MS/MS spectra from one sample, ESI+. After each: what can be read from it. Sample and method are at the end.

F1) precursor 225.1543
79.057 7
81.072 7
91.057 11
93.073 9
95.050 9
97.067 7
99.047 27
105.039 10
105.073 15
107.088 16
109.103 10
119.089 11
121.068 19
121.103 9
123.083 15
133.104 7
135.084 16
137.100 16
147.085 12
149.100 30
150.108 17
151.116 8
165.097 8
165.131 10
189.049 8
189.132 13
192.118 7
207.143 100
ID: Losses from the precursor: H2O to 207.143, 2 H2O to 189.132, C2H4O2 to 165.131. It comes off at 3.6 min.

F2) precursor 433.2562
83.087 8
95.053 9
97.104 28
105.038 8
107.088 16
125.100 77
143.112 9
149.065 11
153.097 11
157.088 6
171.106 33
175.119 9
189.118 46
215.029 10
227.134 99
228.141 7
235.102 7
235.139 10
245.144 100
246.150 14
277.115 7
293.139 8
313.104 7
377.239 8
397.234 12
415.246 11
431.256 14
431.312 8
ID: Losses from the precursor: H2O to 415.246, 2 H2O to 397.234. Low-mass fragments fit 83.087 C6H11+. It comes off at 4.8 min.

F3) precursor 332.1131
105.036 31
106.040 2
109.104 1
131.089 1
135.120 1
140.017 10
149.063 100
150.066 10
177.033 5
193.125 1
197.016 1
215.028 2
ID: Candidate ion formulas, none certain: C14H22NO6S+ 0.13. It comes off at 5.0 min.

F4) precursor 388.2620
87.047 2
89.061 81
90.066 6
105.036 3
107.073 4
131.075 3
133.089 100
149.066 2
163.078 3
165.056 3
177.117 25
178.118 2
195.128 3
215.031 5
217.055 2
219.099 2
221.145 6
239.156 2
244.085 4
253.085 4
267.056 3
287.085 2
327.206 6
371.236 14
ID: Losses from the precursor: NH3 to 371.236. Low-mass fragments fit 89.061 C4H9O2+. It comes off at 2.8 min.

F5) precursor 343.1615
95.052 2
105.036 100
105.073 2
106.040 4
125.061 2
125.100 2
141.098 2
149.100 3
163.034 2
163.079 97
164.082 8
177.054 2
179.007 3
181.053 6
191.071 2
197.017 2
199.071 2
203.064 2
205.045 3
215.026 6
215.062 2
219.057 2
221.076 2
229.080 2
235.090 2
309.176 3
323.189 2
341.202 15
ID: Best ion formula, uncertain: C19H23N2O4+. This scan alone may not settle the call. Much of the strong signal is not assigned to this ion. It comes off at 3.2 min.

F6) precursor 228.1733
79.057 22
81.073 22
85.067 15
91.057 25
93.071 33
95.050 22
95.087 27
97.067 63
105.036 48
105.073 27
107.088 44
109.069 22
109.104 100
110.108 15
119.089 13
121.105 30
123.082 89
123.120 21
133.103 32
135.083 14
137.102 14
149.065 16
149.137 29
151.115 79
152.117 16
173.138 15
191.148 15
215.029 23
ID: Low-mass fragments fit 123.082 C8H11O+, 95.087 C7H11+, 93.071 C7H9+. It comes off at 3.4 min.

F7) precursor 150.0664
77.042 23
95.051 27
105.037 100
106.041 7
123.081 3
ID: Likely formula C7H7N3O ([M+H]+, ion C7H8N3O+). Much of the strong signal is not assigned to this ion. It comes off at 2.9 min.

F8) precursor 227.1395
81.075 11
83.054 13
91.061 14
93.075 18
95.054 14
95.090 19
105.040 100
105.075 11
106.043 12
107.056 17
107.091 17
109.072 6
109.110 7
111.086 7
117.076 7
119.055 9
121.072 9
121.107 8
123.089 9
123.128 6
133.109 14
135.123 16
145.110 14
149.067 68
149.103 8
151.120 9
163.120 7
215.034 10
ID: Best ion formula, uncertain: C11H19N2O3+. The call may need more than this one scan. Much of the strong signal is not assigned to this ion. It comes off at 4.2 min.

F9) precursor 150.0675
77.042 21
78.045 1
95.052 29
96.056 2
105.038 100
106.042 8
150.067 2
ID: Likely formula C7H7N3O ([M+H]+, ion C7H8N3O+). Much of the strong signal is not assigned to this ion. It comes off at 3.7 min.

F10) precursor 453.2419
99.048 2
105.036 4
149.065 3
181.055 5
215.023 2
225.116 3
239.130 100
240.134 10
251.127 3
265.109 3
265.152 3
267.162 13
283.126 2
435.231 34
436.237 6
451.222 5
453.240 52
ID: Candidate ion formulas, none certain: C23H37N2O5S+ 0.26. Losses from the precursor: H2O to 435.231. It comes off at 2.9 min.

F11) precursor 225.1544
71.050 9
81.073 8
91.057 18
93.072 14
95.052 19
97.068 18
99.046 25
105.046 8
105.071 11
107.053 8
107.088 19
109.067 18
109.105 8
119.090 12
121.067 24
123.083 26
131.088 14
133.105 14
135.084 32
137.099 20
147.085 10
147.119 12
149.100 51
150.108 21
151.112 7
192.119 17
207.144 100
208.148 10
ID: Losses from the precursor: H2O to 207.144. It comes off at 3.6 min.

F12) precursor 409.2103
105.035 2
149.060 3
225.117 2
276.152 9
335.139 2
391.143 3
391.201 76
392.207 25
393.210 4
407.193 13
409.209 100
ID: Best ion formula, uncertain: C22H30N2NaO4+. Another ion of the same compound would help confirm this. Estimated probability 0.54. It comes off at 2.7 min.
Peak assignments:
- 149.060: C9H9O2+
- 391.201: C22H28N2NaO3+ (loss of H2O)
- 409.209: precursor

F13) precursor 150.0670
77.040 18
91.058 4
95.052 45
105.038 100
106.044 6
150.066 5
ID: Likely formula C7H7N3O ([M+H]+, ion C7H8N3O+). Much of the strong signal is not assigned to this ion. It comes off at 3.5 min.

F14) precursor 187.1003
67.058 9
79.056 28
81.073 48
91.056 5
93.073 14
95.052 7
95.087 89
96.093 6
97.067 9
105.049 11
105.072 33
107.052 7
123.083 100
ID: Losses from the precursor: CH2O2 + H2O to 123.083. Low-mass fragments fit 95.087 C7H11+, 79.056 C6H7+. It comes off at 2.6 min.

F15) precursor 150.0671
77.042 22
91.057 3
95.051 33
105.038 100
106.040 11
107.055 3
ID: Likely formula C7H7N3O ([M+H]+, ion C7H8N3O+). Much of the strong signal is not assigned to this ion. It comes off at 3.6 min.

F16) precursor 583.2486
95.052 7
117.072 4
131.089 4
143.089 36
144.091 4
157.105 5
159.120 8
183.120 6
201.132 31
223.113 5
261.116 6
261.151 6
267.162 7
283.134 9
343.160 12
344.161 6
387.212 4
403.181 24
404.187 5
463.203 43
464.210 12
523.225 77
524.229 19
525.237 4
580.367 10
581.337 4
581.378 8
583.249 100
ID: Best ion formula, uncertain: C33H35N4O6+. This scan alone may not settle the call. Estimated probability 0.70. It comes off at 5.0 min.
Peak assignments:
- 223.113: C16H15O+
- 261.116: C16H13N4+
- 261.151: C16H21O3+
- 283.134: C18H19O3+
- 344.161: C18H22N3O4+
- 387.212: C30H27+
- 523.225: C32H31N2O5+ (loss of CH4N2O)
- 525.237: C32H33N2O5+ (loss of CH2N2O)
- 583.249: precursor

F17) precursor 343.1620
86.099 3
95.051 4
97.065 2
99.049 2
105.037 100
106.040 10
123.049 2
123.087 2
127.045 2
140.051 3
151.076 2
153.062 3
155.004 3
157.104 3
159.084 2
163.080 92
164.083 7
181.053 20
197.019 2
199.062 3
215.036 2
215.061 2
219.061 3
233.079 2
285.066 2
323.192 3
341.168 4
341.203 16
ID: Best ion formula, uncertain: C19H23N2O4+. This scan alone may not settle the call. Much of the strong signal is not assigned to this ion. It comes off at 3.1 min.

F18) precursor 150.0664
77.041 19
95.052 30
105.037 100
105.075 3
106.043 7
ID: Likely formula C7H7N3O ([M+H]+, ion C7H8N3O+). Much of the strong signal is not assigned to this ion. It comes off at 2.9 min.

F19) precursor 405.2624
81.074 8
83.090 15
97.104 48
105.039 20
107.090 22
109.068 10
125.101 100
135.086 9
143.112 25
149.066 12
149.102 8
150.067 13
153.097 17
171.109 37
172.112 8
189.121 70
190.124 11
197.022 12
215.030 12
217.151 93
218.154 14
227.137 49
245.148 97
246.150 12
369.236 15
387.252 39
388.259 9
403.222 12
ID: Best ion formula, uncertain: C24H37O5+. This scan alone may not settle the call. Much of the strong signal is not assigned to this ion. It comes off at 4.7 min.

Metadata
Organism or sample type: Homo sapiens
Mass spectrometer: maXis
Preparation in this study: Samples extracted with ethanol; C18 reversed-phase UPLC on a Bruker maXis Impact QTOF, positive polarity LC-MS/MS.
Method: C18 RP-UPLC maXis Impact positive mode
Clinical group: healthy late preterm infant
Material: oral cavity swab
Repository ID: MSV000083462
